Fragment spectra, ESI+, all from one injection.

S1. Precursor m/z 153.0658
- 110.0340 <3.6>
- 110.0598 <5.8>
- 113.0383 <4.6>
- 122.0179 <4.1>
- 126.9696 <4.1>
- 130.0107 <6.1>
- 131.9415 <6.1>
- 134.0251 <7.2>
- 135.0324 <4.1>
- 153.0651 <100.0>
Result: Likely formula C7H8N2O2 ([M+H]+, ion C7H9N2O2+). Retention time: 32 s.

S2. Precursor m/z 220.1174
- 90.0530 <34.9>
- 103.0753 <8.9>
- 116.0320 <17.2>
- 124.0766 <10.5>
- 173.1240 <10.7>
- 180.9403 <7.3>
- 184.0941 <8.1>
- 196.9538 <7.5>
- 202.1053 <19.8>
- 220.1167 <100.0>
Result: Composition C9H18NO5+; not identified further. A better scan would help confirm this. Retention time: 50 s.

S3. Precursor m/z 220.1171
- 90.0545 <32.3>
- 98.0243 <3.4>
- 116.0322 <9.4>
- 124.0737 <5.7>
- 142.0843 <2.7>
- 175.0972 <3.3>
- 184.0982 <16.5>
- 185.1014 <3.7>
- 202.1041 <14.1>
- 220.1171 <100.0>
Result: Composition C9H18NO5+; not identified further. A better scan would help confirm this. Retention time: 51 s.

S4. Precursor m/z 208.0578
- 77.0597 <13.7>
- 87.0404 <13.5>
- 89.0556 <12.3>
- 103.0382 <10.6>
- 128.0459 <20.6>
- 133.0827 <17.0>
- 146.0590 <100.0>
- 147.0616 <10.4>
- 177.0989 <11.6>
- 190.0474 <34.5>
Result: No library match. No formula scored well. Neutral losses: H2O to 190.0474. Small ions: 103.0382 C4H7O3+, 77.0597 C3H9O2+. Retention time: 62 s.

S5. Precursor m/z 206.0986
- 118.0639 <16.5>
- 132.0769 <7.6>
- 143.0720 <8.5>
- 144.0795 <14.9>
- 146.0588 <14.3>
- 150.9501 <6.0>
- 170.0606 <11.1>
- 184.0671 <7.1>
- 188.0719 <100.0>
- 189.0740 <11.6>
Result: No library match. No formula scored well. Small ions: 144.0795 C10H10N+, 118.0639 C8H8N+. Retention time: 90 s.

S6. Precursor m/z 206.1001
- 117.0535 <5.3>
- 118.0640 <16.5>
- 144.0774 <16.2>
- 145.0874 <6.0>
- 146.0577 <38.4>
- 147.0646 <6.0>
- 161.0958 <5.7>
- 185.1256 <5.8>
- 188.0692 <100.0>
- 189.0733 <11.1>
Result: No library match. No formula scored well. Small ions: 147.0646 C6H11O4+, 118.0640 C8H8N+, 117.0535 C5H9O3+. Retention time: 92 s.

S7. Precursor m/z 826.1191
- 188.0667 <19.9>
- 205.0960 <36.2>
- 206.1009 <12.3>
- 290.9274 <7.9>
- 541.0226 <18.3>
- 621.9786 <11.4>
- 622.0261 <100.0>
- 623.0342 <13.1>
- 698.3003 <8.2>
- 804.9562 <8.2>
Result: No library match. No formula scored well. Neutral losses: C8H13NO5 to 623.0342. Retention time: 94 s.

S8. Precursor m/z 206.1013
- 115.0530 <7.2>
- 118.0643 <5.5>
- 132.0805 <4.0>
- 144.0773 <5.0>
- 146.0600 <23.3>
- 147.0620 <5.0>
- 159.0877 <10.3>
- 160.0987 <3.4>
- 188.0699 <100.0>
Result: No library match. No formula scored well. Retention time: 95 s.

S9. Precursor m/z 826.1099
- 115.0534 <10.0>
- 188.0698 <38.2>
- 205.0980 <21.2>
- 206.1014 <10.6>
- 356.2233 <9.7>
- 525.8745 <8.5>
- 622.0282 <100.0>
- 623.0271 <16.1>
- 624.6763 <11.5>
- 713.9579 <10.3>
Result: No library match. No formula scored well. Neutral losses: C8H13NO5 to 623.0271. Small ions: 115.0534 C9H7+. Retention time: 98 s.

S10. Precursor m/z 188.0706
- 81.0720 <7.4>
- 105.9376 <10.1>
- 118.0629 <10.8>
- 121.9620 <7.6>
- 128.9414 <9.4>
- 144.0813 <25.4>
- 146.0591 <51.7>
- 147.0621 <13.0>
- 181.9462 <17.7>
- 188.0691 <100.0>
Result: Composition C11H10NO2+; not identified further. Retention time: 98 s.

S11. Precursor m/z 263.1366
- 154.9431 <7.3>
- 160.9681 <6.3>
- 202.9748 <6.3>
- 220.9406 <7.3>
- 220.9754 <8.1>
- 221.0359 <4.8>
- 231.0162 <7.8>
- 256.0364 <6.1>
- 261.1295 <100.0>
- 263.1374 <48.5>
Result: Tentative composition C12H20N2NaO3+. Another ion of the same compound would help confirm this. Retention time: 109 s.

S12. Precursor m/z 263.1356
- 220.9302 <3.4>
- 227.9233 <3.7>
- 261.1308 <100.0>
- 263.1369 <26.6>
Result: Tentative composition C12H20N2NaO3+. Another ion of the same compound would help confirm this. Retention time: 110 s.

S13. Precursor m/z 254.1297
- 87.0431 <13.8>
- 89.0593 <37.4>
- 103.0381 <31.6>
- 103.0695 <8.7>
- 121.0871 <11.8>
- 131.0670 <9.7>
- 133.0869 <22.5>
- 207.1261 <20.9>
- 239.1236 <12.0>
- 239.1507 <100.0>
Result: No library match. No formula scored well. Retention time: 110 s.

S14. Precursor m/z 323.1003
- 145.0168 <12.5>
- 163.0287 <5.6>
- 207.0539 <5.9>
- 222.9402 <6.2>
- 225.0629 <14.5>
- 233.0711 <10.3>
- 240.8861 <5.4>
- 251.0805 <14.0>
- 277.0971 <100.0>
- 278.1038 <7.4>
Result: Reads as metal adduct ion. Estimated probability 0.51. Retention time: 111 s.

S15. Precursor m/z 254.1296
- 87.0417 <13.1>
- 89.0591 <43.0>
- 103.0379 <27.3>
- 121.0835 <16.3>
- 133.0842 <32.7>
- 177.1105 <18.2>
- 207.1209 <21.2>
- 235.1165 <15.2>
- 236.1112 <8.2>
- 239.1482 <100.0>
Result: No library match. No formula scored well. Retention time: 112 s.

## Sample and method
Organism: Homo sapiens
Mass spectrometer: maXis
Study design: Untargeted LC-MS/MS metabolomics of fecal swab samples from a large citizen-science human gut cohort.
Clinical group: healthy
Material: feces
Extract: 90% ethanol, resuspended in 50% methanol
Dataset: AmericanGut3K dataset
